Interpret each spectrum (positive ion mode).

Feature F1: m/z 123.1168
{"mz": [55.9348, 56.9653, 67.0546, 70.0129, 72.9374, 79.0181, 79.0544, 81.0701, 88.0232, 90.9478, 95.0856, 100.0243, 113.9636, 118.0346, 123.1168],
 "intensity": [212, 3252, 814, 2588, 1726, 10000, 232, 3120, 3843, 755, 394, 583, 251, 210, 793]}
The ion is C9H15+. Much of the strong signal is not assigned to this ion. It comes off at 378 s.

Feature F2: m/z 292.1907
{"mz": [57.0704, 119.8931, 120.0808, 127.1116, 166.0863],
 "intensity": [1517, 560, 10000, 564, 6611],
 "assignment": ["C4H9+ (piece *CCCC)", "", "C8H10N+ phenylalanine immonium", "C8H15O+ (piece *C(=O)CCCCCCC)", "C9H12NO2+ (piece *NC(Cc1ccccc1)C(=O)O)"]}
Likely Phe-C8:0, CCCCCCCC(=O)NC(Cc1ccccc1)C(=O)O (C17H25NO3, [M+H]+). Likely class: Carboxylic acids and derivatives. Confidence 0.72. It comes off at 324 s.
Possible structures for C17H25NO3 [M+H]+ (probability): Phe-C8:0, CCCCCCCC(=O)NC(Cc1ccccc1)C(=O)O (0.72); not listed (0.28)

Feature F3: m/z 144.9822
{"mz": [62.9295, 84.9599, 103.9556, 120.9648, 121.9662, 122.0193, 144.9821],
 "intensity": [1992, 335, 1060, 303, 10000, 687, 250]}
Reads as inorganic or metal-containing ion. Confidence 0.80. It comes off at 478 s.

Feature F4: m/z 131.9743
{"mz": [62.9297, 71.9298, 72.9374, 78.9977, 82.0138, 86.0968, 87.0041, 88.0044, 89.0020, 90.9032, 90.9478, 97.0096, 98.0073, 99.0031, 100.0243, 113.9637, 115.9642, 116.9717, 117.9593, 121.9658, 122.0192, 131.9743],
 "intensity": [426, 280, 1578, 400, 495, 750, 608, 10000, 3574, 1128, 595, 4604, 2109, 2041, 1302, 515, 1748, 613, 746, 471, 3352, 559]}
Reads as inorganic or metal-containing ion. A better scan would help confirm this. Confidence 0.78. It comes off at 408 s.

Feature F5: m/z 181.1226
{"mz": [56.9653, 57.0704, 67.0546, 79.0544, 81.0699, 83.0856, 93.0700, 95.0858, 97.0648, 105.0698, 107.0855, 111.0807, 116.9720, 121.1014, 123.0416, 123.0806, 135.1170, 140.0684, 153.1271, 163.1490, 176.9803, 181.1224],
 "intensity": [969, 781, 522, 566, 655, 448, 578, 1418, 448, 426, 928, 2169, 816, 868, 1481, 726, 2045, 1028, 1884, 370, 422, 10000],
 "assignment": ["", "C4H9+", "C5H7+", "C6H7+", "C6H9+", "C6H11+ (loss of C5H6O2)", "C7H9+ (loss of C4H8O2)", "C7H11+ (loss of C4H6O2)", "C6H9O+ (loss of C5H8O)", "C8H9+ (loss of C3H8O2)", "C8H11+ (loss of C3H6O2)", "C7H11O+ (loss of C4H6O)", "", "C9H13+ (loss of C2H4O2)", "", "C8H11O+ (loss of C3H6O)", "C10H15+ (loss of CH2O2)", "", "C10H17O+ (loss of CO)", "", "", "C11H17O2+ precursor"]}
C11H17O2+; most likely C11H16O2 as [M+H]+. No structure assigned. Confidence 0.83. It comes off at 317 s.

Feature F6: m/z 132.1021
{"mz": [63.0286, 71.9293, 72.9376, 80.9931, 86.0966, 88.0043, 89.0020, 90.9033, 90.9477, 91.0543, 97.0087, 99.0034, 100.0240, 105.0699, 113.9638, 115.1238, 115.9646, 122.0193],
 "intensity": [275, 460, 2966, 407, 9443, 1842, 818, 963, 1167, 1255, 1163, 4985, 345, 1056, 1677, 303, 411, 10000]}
C6H14NO2+; most likely C6H13NO2 as [M+H]+. No structure assigned. Much of the strong signal is not assigned to this ion. It comes off at 319 s.

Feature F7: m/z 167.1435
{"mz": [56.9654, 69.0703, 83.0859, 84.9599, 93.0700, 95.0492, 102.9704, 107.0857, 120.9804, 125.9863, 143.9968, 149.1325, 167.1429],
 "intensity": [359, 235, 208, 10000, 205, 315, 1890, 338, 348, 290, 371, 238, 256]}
The ion is C11H19O+. Much of the strong signal is not assigned to this ion. It comes off at 350 s.

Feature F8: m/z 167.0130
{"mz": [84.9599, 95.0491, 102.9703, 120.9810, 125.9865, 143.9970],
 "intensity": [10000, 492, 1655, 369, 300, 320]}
Reads as calcium adduct ion (CaC5H7N2O2+). Confidence 0.86. It comes off at 342 s.

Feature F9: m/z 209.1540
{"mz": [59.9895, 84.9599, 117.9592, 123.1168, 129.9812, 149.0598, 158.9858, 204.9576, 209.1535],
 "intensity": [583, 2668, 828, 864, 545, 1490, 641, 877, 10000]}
Ion formula probably C13H21O2+. It comes off at 340 s.

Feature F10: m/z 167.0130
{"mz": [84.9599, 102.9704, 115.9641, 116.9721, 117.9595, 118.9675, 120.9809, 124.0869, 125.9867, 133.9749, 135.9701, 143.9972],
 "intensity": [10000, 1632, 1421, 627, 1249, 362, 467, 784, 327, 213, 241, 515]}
Reads as inorganic or metal-containing ion. Confidence 0.80. It comes off at 464 s.

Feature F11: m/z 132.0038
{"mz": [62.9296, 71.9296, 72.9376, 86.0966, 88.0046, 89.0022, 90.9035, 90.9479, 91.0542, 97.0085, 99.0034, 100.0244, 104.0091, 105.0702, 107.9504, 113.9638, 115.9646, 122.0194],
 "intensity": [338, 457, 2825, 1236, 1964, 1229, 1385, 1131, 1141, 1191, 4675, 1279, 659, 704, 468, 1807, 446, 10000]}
No confident match or formula. It comes off at 312 s.

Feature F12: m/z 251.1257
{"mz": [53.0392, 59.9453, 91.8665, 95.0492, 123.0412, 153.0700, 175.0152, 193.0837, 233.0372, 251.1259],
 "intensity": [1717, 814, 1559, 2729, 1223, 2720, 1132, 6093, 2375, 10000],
 "assignment": ["C4H5+", "", "", "C6H7O+", "C5H8NaO2+", "", "", "C9H14NaO3+ (loss of C3H6O)", "", "C12H20NaO4+ precursor"]}
C12H20NaO4+; most likely C12H20O4 as [M+Na]+. No structure assigned. Confidence 0.74. It comes off at 451 s.

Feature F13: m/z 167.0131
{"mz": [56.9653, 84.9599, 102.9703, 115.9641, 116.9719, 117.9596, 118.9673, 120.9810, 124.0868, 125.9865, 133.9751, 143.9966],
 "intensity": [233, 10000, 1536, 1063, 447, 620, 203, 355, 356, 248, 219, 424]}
Reads as inorganic or metal-containing ion. Confidence 0.80. It comes off at 432 s.

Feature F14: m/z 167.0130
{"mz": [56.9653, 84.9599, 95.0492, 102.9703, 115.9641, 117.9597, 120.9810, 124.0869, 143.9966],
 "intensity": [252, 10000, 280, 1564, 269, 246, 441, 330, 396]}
Reads as calcium adduct ion (CaC5H7N2O2+). Confidence 0.86. It comes off at 372 s.

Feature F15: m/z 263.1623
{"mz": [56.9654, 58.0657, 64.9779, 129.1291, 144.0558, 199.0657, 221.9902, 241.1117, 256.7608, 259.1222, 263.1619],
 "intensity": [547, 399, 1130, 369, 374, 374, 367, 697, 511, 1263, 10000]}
Ion formula probably C14H24NaO3+. This ion alone may not settle the call. It comes off at 351 s.

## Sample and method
Species: Pseudomonas psychrophila
MS platform: Q Exactive
Preparation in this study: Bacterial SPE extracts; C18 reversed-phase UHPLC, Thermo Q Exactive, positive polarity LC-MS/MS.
Method: C18 RP, positive, Q Exactive
Project: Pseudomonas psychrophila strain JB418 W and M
